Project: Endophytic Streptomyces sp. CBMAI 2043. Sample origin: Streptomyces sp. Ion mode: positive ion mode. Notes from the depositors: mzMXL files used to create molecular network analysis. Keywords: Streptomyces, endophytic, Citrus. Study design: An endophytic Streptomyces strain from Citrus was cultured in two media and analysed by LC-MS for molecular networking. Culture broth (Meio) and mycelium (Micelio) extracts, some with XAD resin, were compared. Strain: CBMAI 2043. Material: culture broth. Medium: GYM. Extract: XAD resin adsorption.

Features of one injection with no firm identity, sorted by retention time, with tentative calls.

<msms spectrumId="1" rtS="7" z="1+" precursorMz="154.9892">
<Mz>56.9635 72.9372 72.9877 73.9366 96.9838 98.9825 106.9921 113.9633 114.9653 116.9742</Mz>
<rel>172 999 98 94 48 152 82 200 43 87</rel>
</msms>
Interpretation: Likely inorganic or metal-containing ion. Estimated probability 0.80.

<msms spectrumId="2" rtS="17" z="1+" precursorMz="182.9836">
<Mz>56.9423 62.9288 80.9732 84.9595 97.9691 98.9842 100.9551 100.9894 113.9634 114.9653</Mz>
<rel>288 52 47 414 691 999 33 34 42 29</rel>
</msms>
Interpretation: Likely inorganic or metal-containing ion. Estimated probability 0.80.

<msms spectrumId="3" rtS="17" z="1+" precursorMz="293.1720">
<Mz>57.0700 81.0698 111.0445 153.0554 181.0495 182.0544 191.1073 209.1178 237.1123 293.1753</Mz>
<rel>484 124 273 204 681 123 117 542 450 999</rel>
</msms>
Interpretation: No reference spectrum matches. Ranked ion formulas (unconfirmed): C17H25O4+ 0.65. Top candidate: [M+H]+ of C17H24O4. Assuming C17H25O4+: main product ions: 237.1123 C13H17O4+, 209.1178 C12H17O3+, 191.1073 C12H15O2+, 181.0495 C9H9O4+, 153.0554 C8H9O3+, 111.0445 C6H7O2+, 81.0698 C6H9+, 57.0700 C4H9+. Losses from the precursor: C4H8 to 237.1123.

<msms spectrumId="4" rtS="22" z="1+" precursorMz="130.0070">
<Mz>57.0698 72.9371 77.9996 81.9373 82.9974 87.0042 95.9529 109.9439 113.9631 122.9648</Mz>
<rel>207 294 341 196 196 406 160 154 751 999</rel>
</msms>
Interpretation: Probably not a sample metabolite as such: iron adduct ion, FeC4H10O+. Estimated probability 0.97.

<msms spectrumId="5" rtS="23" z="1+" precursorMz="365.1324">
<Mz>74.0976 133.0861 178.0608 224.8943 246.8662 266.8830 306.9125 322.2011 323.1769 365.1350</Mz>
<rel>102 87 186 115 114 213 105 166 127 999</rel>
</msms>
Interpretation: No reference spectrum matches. No formula scored well. Fragments with one fitting formula: 133.0861 C6H13O3+. Often a marker: 133.0861 (polyethylene glycol unit); isomers are possible.

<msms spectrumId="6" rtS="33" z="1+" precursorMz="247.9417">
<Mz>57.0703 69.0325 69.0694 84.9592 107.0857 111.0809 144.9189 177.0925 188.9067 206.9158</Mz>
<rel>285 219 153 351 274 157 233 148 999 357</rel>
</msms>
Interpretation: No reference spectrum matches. No formula scored well.

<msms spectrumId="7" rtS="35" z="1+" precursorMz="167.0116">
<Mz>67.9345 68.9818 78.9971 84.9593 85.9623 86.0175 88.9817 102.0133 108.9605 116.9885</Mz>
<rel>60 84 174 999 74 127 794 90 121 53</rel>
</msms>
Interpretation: Likely inorganic or metal-containing ion. Estimated probability 0.80.

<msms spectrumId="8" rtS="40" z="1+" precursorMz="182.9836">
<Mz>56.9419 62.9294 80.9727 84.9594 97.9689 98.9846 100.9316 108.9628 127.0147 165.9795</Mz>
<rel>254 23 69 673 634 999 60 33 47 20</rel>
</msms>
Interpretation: Likely inorganic or metal-containing ion. Estimated probability 0.80.

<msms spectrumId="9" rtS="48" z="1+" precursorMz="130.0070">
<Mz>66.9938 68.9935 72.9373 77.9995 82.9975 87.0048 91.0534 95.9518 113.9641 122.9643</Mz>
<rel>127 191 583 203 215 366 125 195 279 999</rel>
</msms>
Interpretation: Probably not a sample metabolite as such: iron adduct ion, FeC4H10O+. Estimated probability 0.97.

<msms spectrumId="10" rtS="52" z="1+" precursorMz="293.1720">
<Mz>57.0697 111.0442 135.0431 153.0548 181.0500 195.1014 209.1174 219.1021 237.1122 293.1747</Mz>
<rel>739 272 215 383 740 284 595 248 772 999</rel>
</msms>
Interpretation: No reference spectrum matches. Ranked ion formulas (unconfirmed): C17H25O4+ 0.65. Top candidate: [M+H]+ of C17H24O4. Assuming C17H25O4+: fragment formulas: 237.1122 C13H17O4+, 219.1021 C13H15O3+, 209.1174 C12H17O3+, 195.1014 C11H15O3+, 181.0500 C9H9O4+, 153.0548 C8H9O3+, 111.0442 C6H7O2+, 57.0697 C4H9+. Losses from the precursor: C4H8 to 237.1122.

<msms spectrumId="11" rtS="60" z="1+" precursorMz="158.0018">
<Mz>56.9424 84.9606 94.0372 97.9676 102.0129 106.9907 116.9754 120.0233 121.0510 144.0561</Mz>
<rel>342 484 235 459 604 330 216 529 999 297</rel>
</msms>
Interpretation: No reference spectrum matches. No formula scored well.

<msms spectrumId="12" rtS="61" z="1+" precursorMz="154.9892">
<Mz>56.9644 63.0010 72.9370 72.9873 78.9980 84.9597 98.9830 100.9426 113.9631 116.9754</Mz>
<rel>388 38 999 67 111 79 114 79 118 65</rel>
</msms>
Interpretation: Likely inorganic or metal-containing ion. Estimated probability 0.80.

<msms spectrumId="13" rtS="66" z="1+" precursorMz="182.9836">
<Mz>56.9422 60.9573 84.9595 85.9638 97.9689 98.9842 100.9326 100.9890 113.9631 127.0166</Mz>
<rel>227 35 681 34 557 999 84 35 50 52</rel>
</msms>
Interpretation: Likely inorganic or metal-containing ion. Estimated probability 0.80.

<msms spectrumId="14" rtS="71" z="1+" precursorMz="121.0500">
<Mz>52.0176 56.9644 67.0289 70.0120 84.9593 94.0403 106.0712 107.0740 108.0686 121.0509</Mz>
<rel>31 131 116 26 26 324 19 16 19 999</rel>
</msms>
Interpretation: Tentatively Purine, c1ncc2nc[nH]c2n1 (C5H4N4, [M+H]+). Estimated probability 0.69.
Ranked candidates for C5H4N4 [M+H]+: Purine, c1ncc2nc[nH]c2n1: 69% | 2,4,7,8-tetrazabicyclo[4.2.1]nona-1(8),2,4,6(9)-tetraene, C1=NC=Nc2cc1[nH]n2: 3% | something else: 28%
Peaks: 121.0509 C5H5N4+ (precursor) | 94.0403 C4H4N3+ loss of HCN | 67.0289 C3H3N2+ loss of C2H2N2 | 52.0176 C3H2N+ loss of C2H3N3

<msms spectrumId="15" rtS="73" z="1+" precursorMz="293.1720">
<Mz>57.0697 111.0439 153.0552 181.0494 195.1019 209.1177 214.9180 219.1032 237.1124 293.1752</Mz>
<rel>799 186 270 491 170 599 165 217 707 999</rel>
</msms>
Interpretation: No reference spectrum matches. Ranked ion formulas (unconfirmed): C17H25O4+ 0.71. Top candidate: [M+H]+ of C17H24O4. Assuming C17H25O4+: assigned ions: 237.1124 C13H17O4+, 209.1177 C12H17O3+, 195.1019 C11H15O3+, 181.0494 C9H9O4+, 153.0552 C8H9O3+, 111.0439 C6H7O2+, 57.0697 C4H9+. Losses from the precursor: C4H8 to 237.1124.

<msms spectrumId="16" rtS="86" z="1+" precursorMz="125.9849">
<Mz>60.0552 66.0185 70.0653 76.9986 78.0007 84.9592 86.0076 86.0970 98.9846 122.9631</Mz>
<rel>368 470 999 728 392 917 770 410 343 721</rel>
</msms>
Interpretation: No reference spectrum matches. No formula scored well.

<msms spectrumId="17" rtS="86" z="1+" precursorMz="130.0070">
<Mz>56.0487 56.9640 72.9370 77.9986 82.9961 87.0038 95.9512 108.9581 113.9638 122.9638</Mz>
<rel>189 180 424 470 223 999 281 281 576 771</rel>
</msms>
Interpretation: Probably not a sample metabolite as such: iron adduct ion, FeC4H10O+. Estimated probability 0.97.

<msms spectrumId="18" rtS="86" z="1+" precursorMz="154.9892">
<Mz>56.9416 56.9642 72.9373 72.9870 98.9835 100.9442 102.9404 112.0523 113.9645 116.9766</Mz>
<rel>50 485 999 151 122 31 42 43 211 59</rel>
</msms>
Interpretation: Likely inorganic or metal-containing ion. Estimated probability 0.80.

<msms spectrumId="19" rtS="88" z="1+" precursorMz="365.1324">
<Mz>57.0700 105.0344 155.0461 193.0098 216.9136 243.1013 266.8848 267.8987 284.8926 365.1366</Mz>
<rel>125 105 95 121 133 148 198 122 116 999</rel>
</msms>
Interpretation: Tentative composition C20H22NaO5+.

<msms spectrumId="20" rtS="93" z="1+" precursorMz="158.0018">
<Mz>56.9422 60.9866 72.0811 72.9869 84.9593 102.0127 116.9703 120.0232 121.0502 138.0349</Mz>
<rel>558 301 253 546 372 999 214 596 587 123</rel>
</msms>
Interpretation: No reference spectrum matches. No formula scored well.

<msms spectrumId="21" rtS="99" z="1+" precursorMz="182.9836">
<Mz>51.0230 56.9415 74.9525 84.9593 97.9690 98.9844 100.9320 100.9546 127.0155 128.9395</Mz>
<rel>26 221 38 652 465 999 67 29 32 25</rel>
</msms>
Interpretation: Likely inorganic or metal-containing ion. Estimated probability 0.80.

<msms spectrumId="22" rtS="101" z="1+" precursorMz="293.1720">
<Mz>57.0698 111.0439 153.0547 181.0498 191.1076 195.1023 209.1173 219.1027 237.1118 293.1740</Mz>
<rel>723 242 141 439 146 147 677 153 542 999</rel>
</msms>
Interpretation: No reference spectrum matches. Ranked ion formulas (unconfirmed): C17H25O4+ 0.75. Top candidate: [M+H]+ of C17H24O4. Assuming C17H25O4+: fragment formulas: 237.1118 C13H17O4+, 219.1027 C13H15O3+, 209.1173 C12H17O3+, 195.1023 C11H15O3+, 191.1076 C12H15O2+, 181.0498 C9H9O4+, 153.0547 C8H9O3+, 111.0439 C6H7O2+, 57.0698 C4H9+. Losses from the precursor: C4H8 to 237.1118.

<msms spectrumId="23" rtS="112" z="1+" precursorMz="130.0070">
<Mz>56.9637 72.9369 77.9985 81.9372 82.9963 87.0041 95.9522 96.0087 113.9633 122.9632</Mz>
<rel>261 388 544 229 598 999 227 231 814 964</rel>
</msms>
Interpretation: Probably not a sample metabolite as such: iron adduct ion, FeC4H10O+. Estimated probability 0.97.

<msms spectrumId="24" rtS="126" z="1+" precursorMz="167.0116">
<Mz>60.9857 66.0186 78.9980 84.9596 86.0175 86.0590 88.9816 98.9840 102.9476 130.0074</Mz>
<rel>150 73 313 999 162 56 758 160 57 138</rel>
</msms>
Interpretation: Likely inorganic or metal-containing ion. Estimated probability 0.80.

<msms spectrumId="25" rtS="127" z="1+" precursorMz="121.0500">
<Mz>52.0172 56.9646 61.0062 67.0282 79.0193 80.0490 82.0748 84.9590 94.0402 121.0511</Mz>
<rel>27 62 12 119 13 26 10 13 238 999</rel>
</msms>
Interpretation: Likely formula C5H4N4 ([M+H]+, ion C5H5N4+). This spectrum alone may not be enough to confirm it. Estimated probability 0.70.
Ranked candidates for C5H4N4 [M+H]+: Purine, c1ncc2nc[nH]c2n1: 51% | something else: 49%
Peaks: 121.0511 C5H5N4+ (precursor) | 94.0402 C4H4N3+ loss of HCN | 67.0282 C3H3N2+ loss of C2H2N2 | 52.0172 C3H2N+ loss of C2H3N3

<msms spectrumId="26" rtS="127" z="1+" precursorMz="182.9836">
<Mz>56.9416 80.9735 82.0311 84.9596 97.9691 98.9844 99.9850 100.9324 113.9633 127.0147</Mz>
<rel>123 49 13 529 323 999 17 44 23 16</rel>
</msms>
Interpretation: Likely inorganic or metal-containing ion. Estimated probability 0.80.

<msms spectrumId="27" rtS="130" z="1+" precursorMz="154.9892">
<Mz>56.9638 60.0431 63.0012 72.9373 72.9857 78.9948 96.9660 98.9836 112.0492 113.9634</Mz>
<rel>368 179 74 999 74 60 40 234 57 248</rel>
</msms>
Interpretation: Likely inorganic or metal-containing ion. Estimated probability 0.80.

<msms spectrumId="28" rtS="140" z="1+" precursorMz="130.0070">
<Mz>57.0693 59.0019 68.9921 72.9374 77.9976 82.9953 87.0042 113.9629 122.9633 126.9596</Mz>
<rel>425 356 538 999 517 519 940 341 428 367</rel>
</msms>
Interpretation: Probably not a sample metabolite as such: iron adduct ion, FeC4H10O+. A better scan would help confirm this. Estimated probability 0.95.

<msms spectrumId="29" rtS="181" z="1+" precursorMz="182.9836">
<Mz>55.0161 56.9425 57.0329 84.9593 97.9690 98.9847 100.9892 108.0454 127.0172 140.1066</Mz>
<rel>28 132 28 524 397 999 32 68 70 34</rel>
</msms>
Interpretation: Likely inorganic or metal-containing ion. Estimated probability 0.80.

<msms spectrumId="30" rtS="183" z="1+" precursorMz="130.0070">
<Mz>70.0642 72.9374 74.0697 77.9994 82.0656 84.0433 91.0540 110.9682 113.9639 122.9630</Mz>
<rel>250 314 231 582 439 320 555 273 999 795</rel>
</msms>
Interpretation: Probably not a sample metabolite as such: iron adduct ion, FeC4H10O+. A better scan would help confirm this. Estimated probability 0.95.

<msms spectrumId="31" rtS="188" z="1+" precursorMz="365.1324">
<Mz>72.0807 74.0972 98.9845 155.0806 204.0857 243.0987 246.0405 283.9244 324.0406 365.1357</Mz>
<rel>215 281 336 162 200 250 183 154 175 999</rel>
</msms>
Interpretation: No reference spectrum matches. No formula scored well. Fragments with one fitting formula: 74.0972 C4H12N+, 72.0807 C4H10N+.

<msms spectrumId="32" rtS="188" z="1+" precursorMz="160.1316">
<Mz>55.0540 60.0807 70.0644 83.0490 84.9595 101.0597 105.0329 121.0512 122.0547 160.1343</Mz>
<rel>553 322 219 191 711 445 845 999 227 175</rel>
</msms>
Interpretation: Composition C8H18NO2+; not identified further. Some main peaks are unassigned, so the spectrum may be mixed.

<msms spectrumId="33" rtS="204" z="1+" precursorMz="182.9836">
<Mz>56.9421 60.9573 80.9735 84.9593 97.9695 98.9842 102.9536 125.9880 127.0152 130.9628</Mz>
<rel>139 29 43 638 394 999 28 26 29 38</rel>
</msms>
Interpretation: Likely inorganic or metal-containing ion. Estimated probability 0.80.

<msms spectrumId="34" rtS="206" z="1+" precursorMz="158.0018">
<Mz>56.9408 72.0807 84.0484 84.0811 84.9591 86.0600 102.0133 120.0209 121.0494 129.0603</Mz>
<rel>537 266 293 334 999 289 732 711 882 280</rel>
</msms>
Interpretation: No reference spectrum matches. No formula scored well.
